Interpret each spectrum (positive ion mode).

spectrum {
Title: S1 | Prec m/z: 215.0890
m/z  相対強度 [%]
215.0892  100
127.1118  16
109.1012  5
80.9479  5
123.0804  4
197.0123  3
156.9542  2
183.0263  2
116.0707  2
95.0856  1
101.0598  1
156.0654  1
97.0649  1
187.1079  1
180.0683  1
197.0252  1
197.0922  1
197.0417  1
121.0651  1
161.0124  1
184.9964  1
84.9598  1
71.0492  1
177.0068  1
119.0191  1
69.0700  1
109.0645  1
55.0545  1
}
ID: Ion C8H16NaO5+, likely [M+Na]+ of C8H16O5; structure open. A better scan would help confirm this. Estimated probability 0.79. Eluted at 366 s.
Peaks:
  55.0545 = C4H7+
  69.0700 = C5H9+
  71.0492 = C4H7O+
  95.0856 = C7H11+
  97.0649 = C6H9O+
  101.0598 = C5H9O2+
  109.0645 = C7H9O+
  121.0651 = C8H9O+ loss of H7NaO4
  123.0804 = C8H11O+ loss of H5NaO4
  215.0892 = precursor

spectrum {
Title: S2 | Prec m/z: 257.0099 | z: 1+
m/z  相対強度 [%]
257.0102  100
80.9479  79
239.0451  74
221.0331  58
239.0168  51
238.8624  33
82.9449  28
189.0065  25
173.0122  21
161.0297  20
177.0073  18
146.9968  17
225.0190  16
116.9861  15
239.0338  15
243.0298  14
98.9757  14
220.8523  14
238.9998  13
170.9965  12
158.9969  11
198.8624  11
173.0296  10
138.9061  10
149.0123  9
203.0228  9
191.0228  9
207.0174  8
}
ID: Mass differences fit H2O to 238.9998, HCl to 221.0331. Eluted at 365 s.

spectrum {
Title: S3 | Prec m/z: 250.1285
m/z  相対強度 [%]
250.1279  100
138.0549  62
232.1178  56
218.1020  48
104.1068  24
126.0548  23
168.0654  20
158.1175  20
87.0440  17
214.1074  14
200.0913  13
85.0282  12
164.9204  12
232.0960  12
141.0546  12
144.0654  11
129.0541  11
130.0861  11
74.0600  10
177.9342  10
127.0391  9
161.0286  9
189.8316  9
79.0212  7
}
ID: Ion C10H20NO6+, likely [M+H]+ of C10H19NO6; structure open. Class: Organooxygen compounds. Estimated probability 0.87. Eluted at 365 s.
Peaks:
  74.0600 = C3H8NO+
  85.0282 = C4H5O2+
  87.0440 = C4H7O2+
  104.1068 = C5H14NO+
  126.0548 = C6H8NO2+
  127.0391 = C6H7O3+
  129.0541 = C6H9O3+
  130.0861 = C6H12NO2+
  138.0549 = C7H8NO2+
  141.0546 = C7H9O3+
  144.0654 = C6H10NO3+
  158.1175 = C8H16NO2+ loss of C2H4O4
  168.0654 = C8H10NO3+ loss of C2H10O3
  200.0913 = C9H14NO4+ loss of CH6O2
  214.1074 = C10H16NO4+ loss of 2 H2O
  218.1020 = C9H16NO5+ loss of CH4O
  232.1178 = C10H18NO5+ loss of H2O
  250.1279 = precursor

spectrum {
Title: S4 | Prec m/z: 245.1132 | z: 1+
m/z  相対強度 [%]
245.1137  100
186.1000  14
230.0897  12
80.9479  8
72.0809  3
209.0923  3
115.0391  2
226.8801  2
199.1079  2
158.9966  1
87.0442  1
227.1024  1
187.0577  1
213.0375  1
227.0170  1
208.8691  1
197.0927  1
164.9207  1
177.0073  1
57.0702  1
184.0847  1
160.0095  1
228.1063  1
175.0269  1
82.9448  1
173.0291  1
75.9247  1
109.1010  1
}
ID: Likely palythine, COC1C(=N)CC(O)(CO)CC1=NCC(=O)O (C10H16N2O5, [M+H]+). Class: Carboxylic acids and derivatives. Estimated probability 0.83. Eluted at 369 s.
Structure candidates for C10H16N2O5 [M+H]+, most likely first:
  palythine, COC1C(=N)CC(O)(CO)CC1=NCC(=O)O, p=83%
  not listed, p=17%
Peaks:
  57.0702 = C4H9+
  72.0809 = C4H10N+
  87.0442 = C4H7O2+
  115.0391 = C5H7O3+
  197.0927 = C9H13N2O3+ loss of CH4O2
  199.1079 = C9H15N2O3+ loss of CH2O2
  209.0923 = C10H13N2O3+ loss of 2 H2O
  227.1024 = C10H15N2O4+ loss of H2O
  230.0897 = C9H14N2O5+•
  245.1137 = precursor

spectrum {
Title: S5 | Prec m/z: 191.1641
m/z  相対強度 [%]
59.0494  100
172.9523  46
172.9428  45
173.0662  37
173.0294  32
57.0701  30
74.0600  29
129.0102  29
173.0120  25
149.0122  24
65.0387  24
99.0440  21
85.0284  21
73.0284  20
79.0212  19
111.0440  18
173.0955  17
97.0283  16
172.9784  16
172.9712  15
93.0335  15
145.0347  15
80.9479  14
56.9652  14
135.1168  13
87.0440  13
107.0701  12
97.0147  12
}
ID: Ion C10H23O3+, likely [M+H]+ of C10H22O3; structure open. Eluted at 368 s.

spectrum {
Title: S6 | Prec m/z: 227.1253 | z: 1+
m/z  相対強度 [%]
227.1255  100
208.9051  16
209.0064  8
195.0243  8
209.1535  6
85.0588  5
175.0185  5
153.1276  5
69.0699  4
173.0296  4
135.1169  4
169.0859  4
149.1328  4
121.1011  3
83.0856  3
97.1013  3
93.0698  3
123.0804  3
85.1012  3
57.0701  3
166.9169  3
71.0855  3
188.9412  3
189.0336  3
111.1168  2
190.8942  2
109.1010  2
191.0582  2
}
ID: Ion formula probably C10H20NaO4+. This ion alone may not settle the call. Eluted at 372 s.

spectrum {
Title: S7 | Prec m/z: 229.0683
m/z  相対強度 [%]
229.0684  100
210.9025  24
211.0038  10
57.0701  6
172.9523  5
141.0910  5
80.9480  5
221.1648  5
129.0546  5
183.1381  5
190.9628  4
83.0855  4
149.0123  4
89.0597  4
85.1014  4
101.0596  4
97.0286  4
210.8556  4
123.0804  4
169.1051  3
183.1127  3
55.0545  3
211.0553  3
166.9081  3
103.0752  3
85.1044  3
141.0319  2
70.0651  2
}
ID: Ion formula probably C8H14NaO6+. A better scan would help confirm this. Eluted at 366 s.

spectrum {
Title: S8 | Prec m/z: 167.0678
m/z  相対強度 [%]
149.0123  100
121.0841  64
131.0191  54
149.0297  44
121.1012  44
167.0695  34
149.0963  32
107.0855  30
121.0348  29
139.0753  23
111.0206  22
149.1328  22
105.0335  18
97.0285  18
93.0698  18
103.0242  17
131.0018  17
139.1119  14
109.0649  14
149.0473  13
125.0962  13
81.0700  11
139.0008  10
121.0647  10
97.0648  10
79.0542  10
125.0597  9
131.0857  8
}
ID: Ion formula probably C7H12NaO3+. This ion alone may not settle the call. Eluted at 366 s.

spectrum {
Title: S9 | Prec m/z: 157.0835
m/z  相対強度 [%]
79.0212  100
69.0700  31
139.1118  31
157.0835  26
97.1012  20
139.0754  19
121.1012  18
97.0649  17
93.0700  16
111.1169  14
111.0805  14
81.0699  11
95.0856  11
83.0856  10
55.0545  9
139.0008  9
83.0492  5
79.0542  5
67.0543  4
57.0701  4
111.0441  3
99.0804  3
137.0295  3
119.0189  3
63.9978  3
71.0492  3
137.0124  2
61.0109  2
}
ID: Ion C6H14NaO3+, likely [M+Na]+ of C6H14O3; structure open. Some main peaks are unassigned, so the spectrum may be mixed. Eluted at 370 s.

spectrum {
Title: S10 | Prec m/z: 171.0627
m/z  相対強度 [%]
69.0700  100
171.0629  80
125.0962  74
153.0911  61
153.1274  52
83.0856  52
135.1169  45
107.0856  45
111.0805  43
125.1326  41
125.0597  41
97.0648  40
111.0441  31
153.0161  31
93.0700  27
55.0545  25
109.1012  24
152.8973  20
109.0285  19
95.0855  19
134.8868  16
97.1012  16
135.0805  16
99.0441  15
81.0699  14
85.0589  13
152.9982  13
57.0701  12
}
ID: Ion C6H12NaO4+, likely [M+Na]+ of C6H12O4; structure open. Eluted at 369 s.

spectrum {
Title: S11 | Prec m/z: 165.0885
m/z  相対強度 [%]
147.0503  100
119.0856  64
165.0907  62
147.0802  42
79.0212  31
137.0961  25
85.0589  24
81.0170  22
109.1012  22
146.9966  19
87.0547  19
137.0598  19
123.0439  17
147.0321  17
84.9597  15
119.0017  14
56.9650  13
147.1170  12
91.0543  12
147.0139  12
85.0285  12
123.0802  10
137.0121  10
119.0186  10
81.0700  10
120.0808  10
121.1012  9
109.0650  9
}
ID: Fragments with one fitting formula: 123.0802 C8H11O+, 120.0808 C8H10N+, 109.1012 C8H13+, 109.0650 C7H9O+, 91.0543 C7H7+, 85.0285 C4H5O2+, 81.0700 C6H9+. Eluted at 370 s.

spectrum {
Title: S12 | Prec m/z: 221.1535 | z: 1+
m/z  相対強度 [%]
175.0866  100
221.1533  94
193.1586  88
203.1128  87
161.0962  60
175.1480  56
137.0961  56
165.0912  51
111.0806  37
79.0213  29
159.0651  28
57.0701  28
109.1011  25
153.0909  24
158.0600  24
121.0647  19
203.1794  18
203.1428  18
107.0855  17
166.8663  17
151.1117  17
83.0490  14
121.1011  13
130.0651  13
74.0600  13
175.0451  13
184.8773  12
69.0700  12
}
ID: Ion C14H21O2+, likely [M+H]+ of C14H20O2; structure open. Estimated probability 0.76. Eluted at 370 s.
Structure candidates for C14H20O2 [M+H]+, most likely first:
  2,6-Di-tert-butyl-1,4-benzoquinone, CC(C)(C)C1=CC(=O)C=C(C(C)(C)C)C1=O, p=6%
  3,5-Di-tert-butyl-o-benzoquinone, CC(C)(C)C1=CC(=O)C(=O)C(C(C)(C)C)=C1, p=6%
  not listed, p=88%
Peaks:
  57.0701 = C4H9+
  69.0700 = C5H9+
  83.0490 = C5H7O+
  107.0855 = C8H11+
  109.1011 = C8H13+
  111.0806 = C7H11O+
  121.0647 = C8H9O+
  121.1011 = C9H13+
  137.0961 = C9H13O+ loss of C5H8O
  151.1117 = C10H15O+ loss of C4H6O
  153.0909 = C9H13O2+ loss of C5H8
  161.0962 = C11H13O+ loss of C3H8O
  165.0912 = C10H13O2+ loss of C4H8
  175.1480 = C13H19+ loss of CH2O2
  193.1586 = C13H21O+ loss of CO
  203.1428 = C14H19O+ loss of H2O
  221.1533 = precursor

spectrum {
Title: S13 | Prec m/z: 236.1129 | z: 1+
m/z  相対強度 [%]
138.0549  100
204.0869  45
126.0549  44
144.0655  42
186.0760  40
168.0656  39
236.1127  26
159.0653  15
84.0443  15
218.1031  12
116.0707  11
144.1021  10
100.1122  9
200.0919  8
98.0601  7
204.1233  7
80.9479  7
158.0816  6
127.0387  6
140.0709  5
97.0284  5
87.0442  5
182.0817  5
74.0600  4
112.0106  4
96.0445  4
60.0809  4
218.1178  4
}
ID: [M+H]+ of C9H17NO6; a weak lead is Methyl 2-acetamido-2-deoxy-glucopyranoside, COC1OC(CO)C(O)C(O)C1NC(C)=O or something close to it. Class: Organooxygen compounds. Estimated probability 0.60. Eluted at 374 s.
Structure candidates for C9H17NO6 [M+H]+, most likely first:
  COC1C(O)C(CO)OC(O)C1NC(C)=O, p=13%
  Methyl 2-acetamido-2-deoxy-glucopyranoside, COC1OC(CO)C(O)C(O)C1NC(C)=O, p=10%
  not listed, p=77%
Peaks:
  60.0809 = C3H10N+
  74.0600 = C3H8NO+
  84.0443 = C4H6NO+
  87.0442 = C4H7O2+
  96.0445 = C5H6NO+
  97.0284 = C5H5O2+
  98.0601 = C5H8NO+
  100.1122 = C6H14N+
  116.0707 = C5H10NO2+
  126.0549 = C6H8NO2+
  127.0387 = C6H7O3+
  138.0549 = C7H8NO2+ loss of C2H10O4
  140.0709 = C7H10NO2+ loss of C2H8O4
  144.0655 = C6H10NO3+ loss of C3H8O3
  144.1021 = C7H14NO2+ loss of C2H4O4
  158.0816 = C7H12NO3+ loss of C2H6O3
  159.0653 = C7H11O4+ loss of C2H7NO2
  168.0656 = C8H10NO3+ loss of CH8O3
  182.0817 = C9H12NO3+ loss of 3 H2O
  186.0760 = C8H12NO4+ loss of CH6O2
  200.0919 = C9H14NO4+ loss of 2 H2O
  204.0869 = C8H14NO5+ loss of CH4O
  218.1031 = C9H16NO5+ loss of H2O
  236.1127 = precursor

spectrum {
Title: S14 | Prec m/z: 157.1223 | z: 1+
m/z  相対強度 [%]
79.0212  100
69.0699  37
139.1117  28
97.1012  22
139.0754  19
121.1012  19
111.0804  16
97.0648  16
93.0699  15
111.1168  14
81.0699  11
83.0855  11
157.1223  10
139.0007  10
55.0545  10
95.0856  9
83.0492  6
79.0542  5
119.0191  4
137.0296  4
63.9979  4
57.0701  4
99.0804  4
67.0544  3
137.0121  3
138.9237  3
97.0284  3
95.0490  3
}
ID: Ion C9H17O2+, likely [M+H]+ of C9H16O2; structure open. Estimated probability 0.95. Eluted at 367 s.
Structure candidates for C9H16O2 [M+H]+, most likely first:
  Delta-nonalactone, CCCCC1CCCC(=O)O1, p=10%
  not listed, p=90%
Peaks:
  55.0545 = C4H7+
  69.0699 = C5H9+ loss of C4H8O2
  79.0542 = C6H7+ loss of C3H10O2
  81.0699 = C6H9+ loss of C3H8O2
  83.0492 = C5H7O+ loss of C4H10O
  83.0855 = C6H11+ loss of C3H6O2
  93.0699 = C7H9+ loss of C2H8O2
  95.0856 = C7H11+ loss of C2H6O2
  97.0648 = C6H9O+ loss of C3H8O
  97.1012 = C7H13+ loss of C2H4O2
  111.0804 = C7H11O+ loss of C2H6O
  111.1168 = C8H15+ loss of CH2O2
  121.1012 = C9H13+ loss of 2 H2O
  139.1117 = C9H15O+ loss of H2O
  157.1223 = precursor

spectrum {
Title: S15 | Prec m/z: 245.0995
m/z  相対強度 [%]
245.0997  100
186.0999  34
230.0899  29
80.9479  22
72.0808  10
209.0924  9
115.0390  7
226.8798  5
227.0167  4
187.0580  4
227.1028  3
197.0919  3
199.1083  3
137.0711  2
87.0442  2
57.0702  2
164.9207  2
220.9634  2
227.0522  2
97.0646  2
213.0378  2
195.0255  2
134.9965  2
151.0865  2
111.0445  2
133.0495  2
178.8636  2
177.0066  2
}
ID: Fragments with one fitting formula: 151.0865 C8H11N2O+, 137.0711 C7H9N2O+, 133.0495 C5H9O4+, 87.0442 C4H7O2+, 72.0808 C4H10N+, 57.0702 C4H9+. Eluted at 369 s.

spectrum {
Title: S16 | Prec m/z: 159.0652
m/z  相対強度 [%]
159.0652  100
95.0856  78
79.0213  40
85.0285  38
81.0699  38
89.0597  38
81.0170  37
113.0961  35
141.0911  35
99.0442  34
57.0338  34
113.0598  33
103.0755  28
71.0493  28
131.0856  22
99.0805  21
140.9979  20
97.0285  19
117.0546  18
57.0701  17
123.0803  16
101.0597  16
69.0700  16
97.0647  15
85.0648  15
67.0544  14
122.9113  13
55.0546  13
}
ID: The ion is C7H11O4+. May be an in-source fragment. Estimated probability 0.99. Eluted at 372 s.
Peaks:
  55.0546 = C4H7+
  57.0338 = C3H5O+
  57.0701 = C4H9+
  67.0544 = C5H7+ loss of C2H4O4
  69.0700 = C5H9+ loss of C2H2O4
  71.0493 = C4H7O+ loss of C3H4O3
  81.0699 = C6H9+ loss of CH2O4
  85.0285 = C4H5O2+ loss of C3H6O2
  85.0648 = C5H9O+ loss of C2H2O3
  89.0597 = C4H9O2+ loss of C3H2O2
  97.0285 = C5H5O2+ loss of C2H6O2
  97.0647 = C6H9O+ loss of CH2O3
  99.0442 = C5H7O2+ loss of C2H4O2
  101.0597 = C5H9O2+ loss of C2H2O2
  103.0755 = C5H11O2+ loss of C2O2
  113.0598 = C6H9O2+ loss of CH2O2
  117.0546 = C5H9O3+ loss of C2H2O
  159.0652 = precursor

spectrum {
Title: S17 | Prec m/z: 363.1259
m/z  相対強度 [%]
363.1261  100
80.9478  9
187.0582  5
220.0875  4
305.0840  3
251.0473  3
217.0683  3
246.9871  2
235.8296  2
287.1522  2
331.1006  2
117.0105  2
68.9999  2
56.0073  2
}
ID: Ion formula probably C13H24NaO10+. A better scan would help confirm this. Eluted at 368 s.

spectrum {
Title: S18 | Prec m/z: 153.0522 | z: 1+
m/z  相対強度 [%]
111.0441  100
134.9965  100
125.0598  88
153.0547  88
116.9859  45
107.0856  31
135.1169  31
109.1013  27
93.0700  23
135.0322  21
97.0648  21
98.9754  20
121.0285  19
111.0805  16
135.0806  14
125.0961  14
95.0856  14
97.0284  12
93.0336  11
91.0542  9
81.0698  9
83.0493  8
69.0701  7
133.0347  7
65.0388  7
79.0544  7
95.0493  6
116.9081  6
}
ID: Fragments with one fitting formula: 111.0441 C6H7O2+, 97.0648 C6H9O+, 97.0284 C5H5O2+, 83.0493 C5H7O+, 81.0698 C6H9+, 69.0701 C5H9+. Eluted at 368 s.

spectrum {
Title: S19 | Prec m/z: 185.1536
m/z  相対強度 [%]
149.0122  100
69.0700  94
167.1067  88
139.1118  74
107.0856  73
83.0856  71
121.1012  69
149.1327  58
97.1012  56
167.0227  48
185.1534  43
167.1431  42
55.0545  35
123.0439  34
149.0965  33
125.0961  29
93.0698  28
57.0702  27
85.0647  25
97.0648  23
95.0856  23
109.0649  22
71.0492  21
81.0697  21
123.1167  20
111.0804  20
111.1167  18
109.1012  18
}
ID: The ion is C11H21O2+. Estimated probability 1.00. Eluted at 373 s.
Peaks:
  55.0545 = C4H7+
  57.0702 = C4H9+
  69.0700 = C5H9+
  71.0492 = C4H7O+
  81.0697 = C6H9+
  83.0856 = C6H11+
  85.0647 = C5H9O+
  93.0698 = C7H9+ loss of C4H12O2
  95.0856 = C7H11+ loss of C4H10O2
  97.0648 = C6H9O+ loss of C5H12O
  97.1012 = C7H13+ loss of C4H8O2
  107.0856 = C8H11+ loss of C3H10O2
  109.1012 = C8H13+ loss of C3H8O2
  111.0804 = C7H11O+ loss of C4H10O
  111.1167 = C8H15+ loss of C3H6O2
  121.1012 = C9H13+ loss of C2H8O2
  123.1167 = C9H15+ loss of C2H6O2
  125.0961 = C8H13O+ loss of C3H8O
  139.1118 = C9H15O+ loss of C2H6O
  149.1327 = C11H17+ loss of 2 H2O
  167.1431 = C11H19O+ loss of H2O
  185.1534 = precursor

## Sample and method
Source given for the study: environmental samples
Material: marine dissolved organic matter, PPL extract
Extract: PPL solid-phase extraction
Method: laboratory 24
Title: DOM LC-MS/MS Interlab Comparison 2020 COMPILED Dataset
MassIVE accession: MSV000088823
